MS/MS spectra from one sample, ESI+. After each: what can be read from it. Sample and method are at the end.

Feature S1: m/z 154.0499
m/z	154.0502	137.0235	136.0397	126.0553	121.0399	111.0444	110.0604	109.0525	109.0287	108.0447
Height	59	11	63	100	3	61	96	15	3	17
ann	C7H8NO3+ (precursor)	C7H5O3+ (loss of NH3)	C7H6NO2+ (loss of H2O)	C6H8NO2+ (loss of CO)	-	C6H7O2+ (loss of HNCO)	C6H8NO+ (loss of CO2)	C6H7NO+•	-	C6H6NO+ (loss of CH2O2)
Result: [M+H]+ of C7H7NO3; a weak lead is 3-amino-5-hydroxybenzoic acid, Nc1cc(O)cc(C(=O)O)c1 or something close to it. Confidence 0.50. Retention time: 96 s.
Chance of each structure for C7H7NO3 [M+H]+: 3-amino-5-hydroxybenzoic acid, Nc1cc(O)cc(C(=O)O)c1, p=0.32; 3-amino-4-hydroxybenzoic acid, Nc1cc(C(=O)O)ccc1O, p=0.10; 4-Amino-3-hydroxybenzoic acid, Nc1ccc(C(=O)O)cc1O, p=0.06; 5-Aminosalicylic acid, Nc1ccc(O)c(C(=O)O)c1, p=0.03; other, p=0.49

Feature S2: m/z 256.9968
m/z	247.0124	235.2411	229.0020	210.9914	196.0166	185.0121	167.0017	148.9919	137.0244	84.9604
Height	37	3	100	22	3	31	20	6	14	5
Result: Likely metal adduct ion. Confidence 0.51. Retention time: 293 s.

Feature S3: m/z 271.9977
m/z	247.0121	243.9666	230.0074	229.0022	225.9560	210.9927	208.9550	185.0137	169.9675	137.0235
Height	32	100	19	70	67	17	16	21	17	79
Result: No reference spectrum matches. No confident formula. Mass differences fit C2H4 to 243.9666, C2H6O to 225.9560. Retention time: 293 s.

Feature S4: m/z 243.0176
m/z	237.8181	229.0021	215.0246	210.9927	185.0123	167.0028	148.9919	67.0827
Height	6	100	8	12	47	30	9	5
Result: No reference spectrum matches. Formula candidates: C7H7N4O4S+ 0.16. Retention time: 294 s.

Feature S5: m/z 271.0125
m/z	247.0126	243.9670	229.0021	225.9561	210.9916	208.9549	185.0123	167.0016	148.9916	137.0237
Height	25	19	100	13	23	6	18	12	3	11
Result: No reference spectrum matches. Formula candidates: C7H13O7P2+ 0.09. Mass differences fit C2H2O to 229.0021, C2H4O2 to 210.9916, C3H2O3 to 185.0123. Retention time: 295 s.

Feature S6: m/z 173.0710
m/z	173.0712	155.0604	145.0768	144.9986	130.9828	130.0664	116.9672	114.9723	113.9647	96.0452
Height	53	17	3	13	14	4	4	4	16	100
ann	C10H9N2O+ (precursor)	C10H7N2+ (loss of H2O)	-	-	-	-	-	-	-	C5H6NO+ (loss of C5H3N)
Result: C10H9N2O+; most likely C10H8N2O as [M+H]+. No structure assigned. Confidence 0.90. Retention time: 365 s.
Chance of each structure for C10H8N2O [M+H]+: [O-][n+]1ccccc1-c1ccccn1, p=0.39; 6-pyridin-2-yl-4H-pyridin-3-one, O=C1C=NC(c2ccccn2)=CC1, p=0.04; other, p=0.57

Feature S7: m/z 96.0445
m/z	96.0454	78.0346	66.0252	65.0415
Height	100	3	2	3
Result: C5H6NO+; most likely C5H5NO as [M+H]+. No structure assigned. Retention time: 370 s.

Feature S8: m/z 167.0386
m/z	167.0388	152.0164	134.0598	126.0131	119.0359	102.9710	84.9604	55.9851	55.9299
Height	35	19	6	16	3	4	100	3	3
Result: The ion is C6H7N4S+. This scan alone may not settle the call. Some main peaks are unassigned, so the spectrum may be mixed. Retention time: 406 s.

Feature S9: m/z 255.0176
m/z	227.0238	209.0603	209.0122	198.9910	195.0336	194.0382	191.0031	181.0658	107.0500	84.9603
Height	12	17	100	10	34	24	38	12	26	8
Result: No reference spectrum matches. No confident formula. Mass differences fit CO to 227.0238, CH2O2 to 209.0122. Retention time: 416 s.

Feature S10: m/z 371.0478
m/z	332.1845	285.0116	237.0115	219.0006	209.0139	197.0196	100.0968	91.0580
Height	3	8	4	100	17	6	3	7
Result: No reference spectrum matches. Formula candidates: C13H15N4O5S2+ 0.64. Top candidate: [M+H]+ of C13H14N4O5S2. Assuming C13H15N4O5S2+: fragments: 285.0116 C9H9N4O3S2+, 219.0006 C5H7N4O2S2+. Retention time: 416 s.

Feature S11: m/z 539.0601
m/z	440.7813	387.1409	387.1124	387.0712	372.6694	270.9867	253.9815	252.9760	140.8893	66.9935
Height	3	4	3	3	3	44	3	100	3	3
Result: Likely inorganic or metal-containing ion. Confidence 0.65. Retention time: 418 s.

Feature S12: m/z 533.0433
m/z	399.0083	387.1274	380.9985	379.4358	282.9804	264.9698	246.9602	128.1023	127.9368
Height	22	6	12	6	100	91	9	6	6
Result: Likely inorganic or metal-containing ion. Confidence 0.65. Retention time: 419 s.

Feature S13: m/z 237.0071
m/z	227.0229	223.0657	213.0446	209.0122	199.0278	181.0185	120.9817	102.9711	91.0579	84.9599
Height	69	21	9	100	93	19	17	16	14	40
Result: Likely metal adduct ion. Confidence 0.57. Retention time: 419 s.

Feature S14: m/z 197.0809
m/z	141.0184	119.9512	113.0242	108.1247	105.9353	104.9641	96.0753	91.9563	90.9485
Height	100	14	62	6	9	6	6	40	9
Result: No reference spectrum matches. No confident formula. Mass differences fit C4H8 to 141.0184. Low-mass fragments fit 141.0184 C6H5O4+. Retention time: 473 s.

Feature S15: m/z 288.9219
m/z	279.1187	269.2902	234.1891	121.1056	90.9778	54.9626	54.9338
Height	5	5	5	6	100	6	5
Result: Likely inorganic or metal-containing ion. Confidence 0.65. Retention time: 485 s.

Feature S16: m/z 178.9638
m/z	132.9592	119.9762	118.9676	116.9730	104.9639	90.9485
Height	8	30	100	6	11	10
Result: Likely inorganic or metal-containing ion. Confidence 0.65. Retention time: 524 s.

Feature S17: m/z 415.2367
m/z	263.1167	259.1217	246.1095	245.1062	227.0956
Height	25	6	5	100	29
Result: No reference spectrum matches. Formula candidates: C18H41O6P2+ 0.13. Retention time: 535 s.

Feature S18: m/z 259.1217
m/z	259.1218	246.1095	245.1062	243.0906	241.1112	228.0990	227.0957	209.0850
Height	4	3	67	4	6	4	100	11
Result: Likely metal adduct ion. Confidence 0.71. Retention time: 535 s.

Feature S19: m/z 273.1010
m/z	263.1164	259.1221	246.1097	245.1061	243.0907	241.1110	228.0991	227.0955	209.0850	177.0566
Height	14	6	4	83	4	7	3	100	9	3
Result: Probably not a sample metabolite as such: calcium adduct ion, CaC11H21O5+. This scan alone may not settle the call. Confidence 0.72. Retention time: 535 s.

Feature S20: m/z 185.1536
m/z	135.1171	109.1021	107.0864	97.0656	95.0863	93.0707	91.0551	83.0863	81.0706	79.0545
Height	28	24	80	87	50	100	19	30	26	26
ann	C10H15+ (loss of CH6O2)	C8H13+ (loss of C3H8O2)	C8H11+ (loss of C3H10O2)	C6H9O+ (loss of C5H12O)	C7H11+ (loss of C4H10O2)	C7H9+ (loss of C4H12O2)	C7H7+ (loss of C4H14O2)	C6H11+ (loss of C5H10O2)	C6H9+ (loss of C5H12O2)	C6H7+ (loss of C5H14O2)
Result: C11H21O2+; most likely C11H20O2 as [M+H]+. No structure assigned. Confidence 0.90. Retention time: 536 s.

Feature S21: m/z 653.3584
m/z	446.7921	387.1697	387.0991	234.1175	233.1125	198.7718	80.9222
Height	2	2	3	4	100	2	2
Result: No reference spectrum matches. Formula candidates: C40H49N2O6+ 0.18. Retention time: 538 s.

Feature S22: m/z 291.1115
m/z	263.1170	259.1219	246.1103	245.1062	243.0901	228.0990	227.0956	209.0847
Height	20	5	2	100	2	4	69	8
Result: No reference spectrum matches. No confident formula. Mass differences fit CO to 263.1170, CH2O2 to 245.1062, CH2O2 + H2O to 227.0956. Retention time: 539 s.

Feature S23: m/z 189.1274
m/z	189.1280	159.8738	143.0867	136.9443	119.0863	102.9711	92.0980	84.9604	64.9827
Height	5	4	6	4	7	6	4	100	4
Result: The ion is C13H17O+. Another ion of the same compound would help confirm this. Some main peaks are unassigned, so the spectrum may be mixed. Retention time: 601 s.

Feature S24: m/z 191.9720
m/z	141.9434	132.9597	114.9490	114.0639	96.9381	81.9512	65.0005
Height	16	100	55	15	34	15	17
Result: Likely inorganic or metal-containing ion. Confidence 0.65. Retention time: 807 s.

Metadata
MS platform: Thermo Fusion
Run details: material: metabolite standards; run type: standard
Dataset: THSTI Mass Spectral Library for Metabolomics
